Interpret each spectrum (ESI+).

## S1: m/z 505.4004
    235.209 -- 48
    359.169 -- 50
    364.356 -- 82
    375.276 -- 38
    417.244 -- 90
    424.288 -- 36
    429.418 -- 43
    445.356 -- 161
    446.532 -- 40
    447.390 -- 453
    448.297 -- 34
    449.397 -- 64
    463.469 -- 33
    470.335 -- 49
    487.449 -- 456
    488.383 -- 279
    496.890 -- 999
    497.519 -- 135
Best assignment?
Best ion formula, uncertain: C30H53N2O4+. This scan alone may not settle the call. Eluted at 20.8 min.

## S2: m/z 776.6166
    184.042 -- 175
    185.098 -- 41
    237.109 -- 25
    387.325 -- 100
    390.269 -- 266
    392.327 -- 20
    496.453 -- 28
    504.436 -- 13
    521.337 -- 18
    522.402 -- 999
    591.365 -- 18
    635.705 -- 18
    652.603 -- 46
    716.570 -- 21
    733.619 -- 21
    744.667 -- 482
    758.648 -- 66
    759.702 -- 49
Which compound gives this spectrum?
Best ion formula, uncertain: C43H87NO8P+. This scan alone may not settle the call. Eluted at 20.9 min.

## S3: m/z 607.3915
    383.141 -- 25
    439.204 -- 246 = C26H32O4P+
    495.267 -- 999 = C30H40O4P+
    551.329 -- 253 = C34H48O4P+ loss of C4H8
    607.393 -- 18 = C38H56O4P+ (precursor)
Annotation?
C38H56O4P+; most likely C38H55O4P as [M+H]+. No structure assigned. Eluted at 21.0 min.
Ranked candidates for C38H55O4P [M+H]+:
- CC(C)(C)c1ccc(OP(=O)(Oc2ccc(C(C)(C)C)cc2C(C)(C)C)Oc2ccc(C(C)(C)C)cc2C(C)(C)C)cc1 (in silico): 16%
- (2-tert-butylphenyl) bis(2,4-ditert-butylphenyl) phosphate, CC(C)(C)c1ccc(OP(=O)(Oc2ccccc2C(C)(C)C)Oc2ccc(C(C)(C)C)cc2C(C)(C)C)c(C(C)(C)C)c1: 4%
- something else: 80%

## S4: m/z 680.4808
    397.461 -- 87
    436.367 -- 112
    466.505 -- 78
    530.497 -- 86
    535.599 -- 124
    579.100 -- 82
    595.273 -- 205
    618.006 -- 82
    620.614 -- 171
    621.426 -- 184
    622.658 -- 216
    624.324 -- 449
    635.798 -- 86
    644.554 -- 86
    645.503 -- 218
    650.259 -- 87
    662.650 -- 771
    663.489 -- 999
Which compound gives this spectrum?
Best ion formula, uncertain: C42H67NO4P+. Another ion of the same compound would help confirm this. Eluted at 21.0 min.

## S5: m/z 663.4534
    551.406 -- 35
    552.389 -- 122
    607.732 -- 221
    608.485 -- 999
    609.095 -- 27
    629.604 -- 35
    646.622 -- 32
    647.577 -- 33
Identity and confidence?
Ion formula C42H64O4P+; adduct and structure open. This scan alone may not settle the call. Eluted at 21.3 min.

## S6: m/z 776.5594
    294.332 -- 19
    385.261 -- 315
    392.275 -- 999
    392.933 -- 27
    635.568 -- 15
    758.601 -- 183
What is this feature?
Best ion formula, uncertain: C45H79NO7P+. This scan alone may not settle the call. Eluted at 21.3 min.

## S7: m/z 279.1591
    97.035 -- 13
    149.024 -- 999 = C8H5O3+
    181.026 -- 28
    243.109 -- 14
    279.156 -- 64
Annotation?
C16H23O4+; most likely C16H22O4 as [M+H]+. No structure assigned. Eluted at 21.3 min.
Ranked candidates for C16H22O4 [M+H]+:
- Dibutyl phthalate, CCCCOC(=O)c1ccccc1C(=O)OCCCC: 27%
- Octyl hydrogen phthalate, CCCCCCCCOC(=O)c1ccccc1C(=O)O: 7%
- Diisobutyl phthalate, CC(C)COC(=O)c1ccccc1C(=O)OCC(C)C: 6%
- something else: 60%

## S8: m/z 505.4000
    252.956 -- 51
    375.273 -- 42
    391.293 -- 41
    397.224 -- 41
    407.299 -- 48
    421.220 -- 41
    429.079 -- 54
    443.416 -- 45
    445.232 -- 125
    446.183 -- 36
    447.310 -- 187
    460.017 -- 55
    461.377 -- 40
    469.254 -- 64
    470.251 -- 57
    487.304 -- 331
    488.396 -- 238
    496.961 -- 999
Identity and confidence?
Best ion formula, uncertain: C30H53N2O4+. This scan alone may not settle the call. Eluted at 21.4 min.

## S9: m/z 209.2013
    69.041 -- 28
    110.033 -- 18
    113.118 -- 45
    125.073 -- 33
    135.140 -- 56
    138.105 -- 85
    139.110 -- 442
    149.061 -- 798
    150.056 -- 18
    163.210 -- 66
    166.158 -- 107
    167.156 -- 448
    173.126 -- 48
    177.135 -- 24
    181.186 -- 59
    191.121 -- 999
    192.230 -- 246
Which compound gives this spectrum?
Ion formula C13H25N2+; adduct and structure open. This scan alone may not settle the call. Eluted at 21.4 min.

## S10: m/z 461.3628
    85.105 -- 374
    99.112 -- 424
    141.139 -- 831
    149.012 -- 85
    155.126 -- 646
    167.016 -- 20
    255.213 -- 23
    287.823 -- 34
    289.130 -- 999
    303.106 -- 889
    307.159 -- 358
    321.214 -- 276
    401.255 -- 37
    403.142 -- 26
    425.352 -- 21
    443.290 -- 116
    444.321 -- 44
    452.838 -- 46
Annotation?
Ion formula C29H49O4+; adduct and structure open. This scan alone may not settle the call. Some main peaks are unassigned, so the spectrum may be mixed. Eluted at 21.4 min.

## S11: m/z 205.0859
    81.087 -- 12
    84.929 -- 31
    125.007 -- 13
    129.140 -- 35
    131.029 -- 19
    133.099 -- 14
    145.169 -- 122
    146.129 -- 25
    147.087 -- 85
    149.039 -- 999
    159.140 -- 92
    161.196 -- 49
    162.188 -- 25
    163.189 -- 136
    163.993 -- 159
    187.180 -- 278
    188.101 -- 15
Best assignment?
Best ion formula, uncertain: C12H13O3+. Eluted at 21.4 min.

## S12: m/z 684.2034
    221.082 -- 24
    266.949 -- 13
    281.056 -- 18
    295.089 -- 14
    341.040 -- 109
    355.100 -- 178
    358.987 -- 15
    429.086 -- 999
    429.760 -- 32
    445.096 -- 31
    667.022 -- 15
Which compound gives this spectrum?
Reads as siloxane background ion. This scan alone may not settle the call. Eluted at 21.6 min.

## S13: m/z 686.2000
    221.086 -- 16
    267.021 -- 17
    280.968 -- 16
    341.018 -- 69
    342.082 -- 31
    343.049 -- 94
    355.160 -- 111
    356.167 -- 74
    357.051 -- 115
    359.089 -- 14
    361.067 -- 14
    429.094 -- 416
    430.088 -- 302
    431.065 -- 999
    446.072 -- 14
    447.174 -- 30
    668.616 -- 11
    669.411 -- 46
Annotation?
Reads as siloxane background ion. This scan alone may not settle the call. Eluted at 21.6 min.

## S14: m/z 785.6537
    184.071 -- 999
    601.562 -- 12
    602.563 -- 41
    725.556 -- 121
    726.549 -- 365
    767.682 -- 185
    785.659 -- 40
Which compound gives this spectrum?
Ion formula C45H90N2O6P+; adduct and structure open. Eluted at 21.8 min.

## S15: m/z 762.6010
    184.028 -- 999 = C8H9O3P+•
    185.011 -- 134
    186.060 -- 66
    743.665 -- 52
    744.747 -- 45
    762.603 -- 133 = C42H85NO8P+ (precursor)
Best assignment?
Best ion formula, uncertain: C42H85NO8P+. Eluted at 21.9 min.

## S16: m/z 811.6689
    184.076 -- 999 = C12H10NO+
    627.696 -- 23
    628.633 -- 41
    751.665 -- 168
    752.625 -- 320
    793.778 -- 213
Identity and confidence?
Probably SM 42:3;O2, C47H91N2O6P, as [M+H]+. This scan alone may not settle the call. Eluted at 22.0 min.

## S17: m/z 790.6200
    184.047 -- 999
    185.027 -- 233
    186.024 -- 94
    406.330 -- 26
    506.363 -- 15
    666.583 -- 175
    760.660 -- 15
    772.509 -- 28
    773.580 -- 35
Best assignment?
Best ion formula, uncertain: C47H84NO8+. This scan alone may not settle the call. Eluted at 22.0 min.

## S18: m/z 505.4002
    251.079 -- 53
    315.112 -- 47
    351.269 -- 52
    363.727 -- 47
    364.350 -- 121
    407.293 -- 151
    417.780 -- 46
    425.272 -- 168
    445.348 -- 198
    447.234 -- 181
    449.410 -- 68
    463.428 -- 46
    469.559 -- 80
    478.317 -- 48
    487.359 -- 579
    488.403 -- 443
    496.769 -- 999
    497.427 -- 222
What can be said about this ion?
Best ion formula, uncertain: C30H53N2O4+. This scan alone may not settle the call. Some main peaks are unassigned, so the spectrum may be mixed. Eluted at 22.1 min.

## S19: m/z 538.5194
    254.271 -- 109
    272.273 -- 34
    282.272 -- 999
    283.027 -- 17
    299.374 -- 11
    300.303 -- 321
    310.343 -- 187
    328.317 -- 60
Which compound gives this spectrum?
Best ion formula, uncertain: C34H68NO3+. Some main peaks are unassigned, so the spectrum may be mixed. Eluted at 22.2 min.

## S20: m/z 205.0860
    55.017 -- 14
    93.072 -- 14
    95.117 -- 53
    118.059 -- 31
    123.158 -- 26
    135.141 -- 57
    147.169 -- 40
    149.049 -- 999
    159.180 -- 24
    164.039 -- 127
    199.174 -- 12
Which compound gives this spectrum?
Best ion formula, uncertain: C12H13O3+. This scan alone may not settle the call. Some main peaks are unassigned, so the spectrum may be mixed. Eluted at 22.2 min.

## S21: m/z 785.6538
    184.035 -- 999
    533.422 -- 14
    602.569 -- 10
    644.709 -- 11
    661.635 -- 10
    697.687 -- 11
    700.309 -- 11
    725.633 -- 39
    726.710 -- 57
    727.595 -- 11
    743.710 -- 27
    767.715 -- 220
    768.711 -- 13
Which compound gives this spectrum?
Best ion formula, uncertain: C45H90N2O6P+. Some main peaks are unassigned, so the spectrum may be mixed. Eluted at 22.3 min.

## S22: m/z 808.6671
    526.326 -- 15
    628.576 -- 233
    646.661 -- 86
    667.594 -- 12
    748.459 -- 37
    749.631 -- 193 = C46H85O7+ loss of C2H5NO
    772.594 -- 11
    790.636 -- 999 = C48H86O8+•
    791.638 -- 12
Which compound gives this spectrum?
Best ion formula, uncertain: C48H90NO8+. This scan alone may not settle the call. Eluted at 22.4 min.

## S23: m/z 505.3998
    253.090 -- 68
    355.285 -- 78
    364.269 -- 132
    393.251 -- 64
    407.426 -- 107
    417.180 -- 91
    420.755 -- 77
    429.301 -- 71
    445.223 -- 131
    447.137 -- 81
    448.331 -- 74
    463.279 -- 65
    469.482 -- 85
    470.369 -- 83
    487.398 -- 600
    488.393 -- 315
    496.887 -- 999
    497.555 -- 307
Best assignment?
Best ion formula, uncertain: C30H53N2O4+. This scan alone may not settle the call. Eluted at 22.4 min.

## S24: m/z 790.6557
    262.254 -- 316 = C18H32N+
    264.254 -- 91
    366.358 -- 11
    598.614 -- 35
    610.612 -- 999 = C39H80NO3+
    611.248 -- 21
    612.634 -- 116
    628.634 -- 363
Best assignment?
Tentatively the lipid HexCer 42:3;O2 (C48H89NO8, [M+H-H2O]+). Eluted at 22.4 min.

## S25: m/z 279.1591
    149.024 -- 999 = C8H5O3+
    166.082 -- 14
    173.026 -- 14
    279.157 -- 33 = C16H23O4+ (precursor)
Which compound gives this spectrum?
C16H23O4+; most likely C16H22O4 as [M+H]+. No structure assigned. Class: Benzene and substituted derivatives. Eluted at 22.6 min.
Ranked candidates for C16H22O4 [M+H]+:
- Dibutyl phthalate, CCCCOC(=O)c1ccccc1C(=O)OCCCC: 27%
- Diisobutyl phthalate, CC(C)COC(=O)c1ccccc1C(=O)OCC(C)C: 6%
- Octyl hydrogen phthalate, CCCCCCCCOC(=O)c1ccccc1C(=O)O: 6%
- something else: 61%

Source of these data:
MS platform: LTQ Velos ETD
Method: LC-MS/MS lipidomics, positive mode
Run type: pooled QC
Title: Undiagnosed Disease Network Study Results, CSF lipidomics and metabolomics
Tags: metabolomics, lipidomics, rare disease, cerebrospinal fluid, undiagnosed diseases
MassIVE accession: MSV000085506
